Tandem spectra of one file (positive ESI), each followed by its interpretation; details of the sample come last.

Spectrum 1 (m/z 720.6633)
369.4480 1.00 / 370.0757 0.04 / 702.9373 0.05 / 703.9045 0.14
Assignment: Ion formula probably C49H86NO2+. This scan alone may not settle the call. Much of the strong signal is not assigned to this ion. It comes off at 4413 s.

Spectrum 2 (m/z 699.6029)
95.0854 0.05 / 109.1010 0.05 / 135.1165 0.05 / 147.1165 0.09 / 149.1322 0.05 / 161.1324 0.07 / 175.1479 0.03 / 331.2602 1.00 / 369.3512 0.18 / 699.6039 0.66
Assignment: Probably CE 20:2, C47H80O2, as [M+Na]+. It comes off at 4414 s.
Peak formulas, by exact mass: 95.0854 C7H11+ | 109.1010 C8H13+ | 135.1165 C10H15+ | 147.1165 C11H15+ | 149.1322 C11H17+ | 161.1324 C12H17+ | 331.2602 C20H36NaO2+ | 369.3512 C27H45+ | 699.6039 precursor

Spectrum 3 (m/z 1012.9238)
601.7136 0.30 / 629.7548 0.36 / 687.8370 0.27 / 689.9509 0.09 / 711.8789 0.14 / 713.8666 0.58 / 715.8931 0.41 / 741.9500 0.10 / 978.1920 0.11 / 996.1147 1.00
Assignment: Ion formula probably C65H122NO6+. It comes off at 4411 s.

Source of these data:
Sample origin: Homo sapiens
Mass spectrometer: LTQ Orbitrap Velos
Study design: Lipidomics of primary human airway epithelial cells infected with icMERS-CoV or mock-infected, sampled over a 0-48 h time course. The study asks how the host lipid profile changes during coronavirus infection.
Treatment: icMERS-CoV infection
Method: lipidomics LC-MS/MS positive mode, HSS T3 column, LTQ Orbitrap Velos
Time: 0 h
Material: primary human airway epithelial cells
Study: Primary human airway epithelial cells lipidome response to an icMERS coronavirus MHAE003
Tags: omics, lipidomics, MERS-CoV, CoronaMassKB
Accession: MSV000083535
